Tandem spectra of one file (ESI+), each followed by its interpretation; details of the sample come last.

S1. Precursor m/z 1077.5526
462.2649 ... 100,
480.2739 ... 46,
463.2667 ... 29,
498.2884 ... 22,
337.2488 ... 13 C19H33N2O3+,
464.2690 ... 13,
481.2776 ... 12,
516.3003 ... 11,
499.2859 ... 7,
560.2617 ... 6
Interpretation: Ion formula probably C52H89N2O17S2+. This ion alone may not settle the call. Observed at 257 s.

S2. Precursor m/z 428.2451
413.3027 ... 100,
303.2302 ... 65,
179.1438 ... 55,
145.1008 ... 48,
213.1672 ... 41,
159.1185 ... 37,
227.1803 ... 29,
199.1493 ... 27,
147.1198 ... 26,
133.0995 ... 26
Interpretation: Ion formula probably C22H38NO5S+. Observed at 300 s.

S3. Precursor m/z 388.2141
263.1995 ... 100 C17H27O2+,
137.0974 ... 35,
126.0237 ... 32,
130.0505 ... 22 C5H8NO3+,
264.2049 ... 15,
107.0874 ... 5,
138.1008 ... 5,
179.1422 ... 5 C12H19O+,
327.0798 ... 5,
147.1199 ... 5 C8H19S+
Interpretation: Ion formula probably C19H34NO5S+. Class: Fatty Acyls. Observed at 329 s.

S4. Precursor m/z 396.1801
205.1586 ... 100 C14H21O+,
249.1835 ... 89,
148.0060 ... 38 C4H6NO3S+,
250.1892 ... 15,
206.1639 ... 13,
151.1112 ... 7 C10H15O+,
221.1899 ... 5 C15H25O+,
271.1642 ... 4,
165.1282 ... 4,
203.1834 ... 4
Interpretation: Ion formula probably C18H31NNaO5S+. This ion alone may not settle the call. Observed at 309 s.

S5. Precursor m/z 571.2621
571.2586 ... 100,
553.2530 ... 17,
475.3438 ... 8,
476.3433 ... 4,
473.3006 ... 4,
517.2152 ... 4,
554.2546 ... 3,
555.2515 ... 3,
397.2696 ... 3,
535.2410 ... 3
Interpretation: Precursor loses H2O to 553.2530, 2 H2O to 535.2410. Observed at 288 s.

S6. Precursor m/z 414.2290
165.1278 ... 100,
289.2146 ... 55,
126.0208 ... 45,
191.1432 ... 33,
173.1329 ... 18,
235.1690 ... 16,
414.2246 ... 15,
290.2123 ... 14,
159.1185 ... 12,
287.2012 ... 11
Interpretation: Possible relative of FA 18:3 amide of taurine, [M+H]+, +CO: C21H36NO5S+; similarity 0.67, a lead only. Ranked ion formulas (unconfirmed): C21H36NO5S+, score 0.35. Small ions: 173.1329 C13H17+, 165.1278 C11H17O+. Observed at 289 s.

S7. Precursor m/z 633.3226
457.2943 ... 100,
458.2928 ... 55,
439.2803 ... 27 C26H40NaO4+,
439.2230 ... 13,
440.2852 ... 9,
455.2973 ... 7,
431.2834 ... 7,
281.1235 ... 7 C11H21O8+,
101.0249 ... 7,
416.1003 ... 7
Interpretation: Ion formula probably C32H50NaO11+. A better scan would help confirm this. Observed at 296 s.

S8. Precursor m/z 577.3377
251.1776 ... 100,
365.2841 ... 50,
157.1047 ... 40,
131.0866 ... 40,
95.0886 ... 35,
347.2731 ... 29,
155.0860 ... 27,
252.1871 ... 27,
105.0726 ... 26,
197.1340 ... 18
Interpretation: Small ions: 155.0860 C12H11+. Observed at 290 s.

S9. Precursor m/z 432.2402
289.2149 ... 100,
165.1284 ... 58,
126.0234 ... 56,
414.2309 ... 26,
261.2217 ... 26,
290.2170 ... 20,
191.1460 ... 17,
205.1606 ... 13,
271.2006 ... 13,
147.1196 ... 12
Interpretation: Precursor loses H2O to 414.2309. Observed at 288 s.

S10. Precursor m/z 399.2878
254.2023 ... 100 C19H26+•,
253.1953 ... 90 C19H25+,
239.1798 ... 50 C18H23+,
255.2081 ... 34,
381.2778 ... 29 C26H37O2+ (loss of H2O),
145.1023 ... 23,
171.1168 ... 22 C13H15+,
147.1186 ... 17,
143.0864 ... 17,
159.1161 ... 16 C12H15+
Interpretation: [M+H-2H2O]+ of C26H42O5; best candidate, uncertain: CC(CC=CCC(=O)O)C1CCC2C3C(O)CC4CC(O)CCC4(C)C3CC(O)C12C. A better scan would help confirm this. Observed at 321 s.
Candidates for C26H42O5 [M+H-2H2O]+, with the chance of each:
CC(CC=CCC(=O)O)C1CCC2C3C(O)CC4CC(O)CCC4(C)C3CC(O)C12C: 57%
C=CC1(O)CC2CC(O)CCC2(C)C2CC(O)C3(C)C(C(C)CCC(=O)O)CCC3C21: 6%
something else: 37%

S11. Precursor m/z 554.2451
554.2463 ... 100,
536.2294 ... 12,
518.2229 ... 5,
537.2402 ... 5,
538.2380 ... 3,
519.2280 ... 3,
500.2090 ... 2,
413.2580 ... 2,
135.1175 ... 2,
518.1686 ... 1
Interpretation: Ion formula probably C29H36N3O8+. A better scan would help confirm this. Observed at 257 s.

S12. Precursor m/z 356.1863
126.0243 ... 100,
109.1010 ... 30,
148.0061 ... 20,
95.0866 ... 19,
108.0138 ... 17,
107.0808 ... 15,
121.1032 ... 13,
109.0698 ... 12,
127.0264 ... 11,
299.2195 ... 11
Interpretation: Small ions: 109.1010 C8H13+, 107.0808 C3H11N2O2+. Observed at 309 s.

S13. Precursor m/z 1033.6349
481.2961 ... 100,
383.3288 ... 52 C27H43O+,
463.2867 ... 49,
401.3427 ... 36,
482.2996 ... 29,
384.3315 ... 18,
365.3193 ... 16 C27H41+,
462.2654 ... 15,
464.2926 ... 15,
483.3000 ... 12
Interpretation: Ion formula probably C54H97O14S2+. Observed at 325 s.

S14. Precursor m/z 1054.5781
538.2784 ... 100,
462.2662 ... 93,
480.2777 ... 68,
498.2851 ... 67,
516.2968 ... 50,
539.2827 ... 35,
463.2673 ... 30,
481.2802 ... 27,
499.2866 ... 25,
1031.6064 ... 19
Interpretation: The ion is C52H90N2NaO14S2+. What was isolated is the M+1 isotope of that ion. Observed at 257 s.

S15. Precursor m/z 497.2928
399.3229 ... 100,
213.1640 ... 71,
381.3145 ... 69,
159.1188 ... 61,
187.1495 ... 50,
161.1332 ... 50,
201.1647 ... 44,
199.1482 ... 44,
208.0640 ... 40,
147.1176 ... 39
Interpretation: The ion is C27H45O6S+. A better scan would help confirm this. Observed at 271 s.

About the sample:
Source given for the study: animalia
Instrument: maXis
Preparation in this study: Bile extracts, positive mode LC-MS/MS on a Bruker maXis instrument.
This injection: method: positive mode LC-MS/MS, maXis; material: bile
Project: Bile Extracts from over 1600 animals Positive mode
Keywords: Bile Acids, Animals, Bile Salts
MassIVE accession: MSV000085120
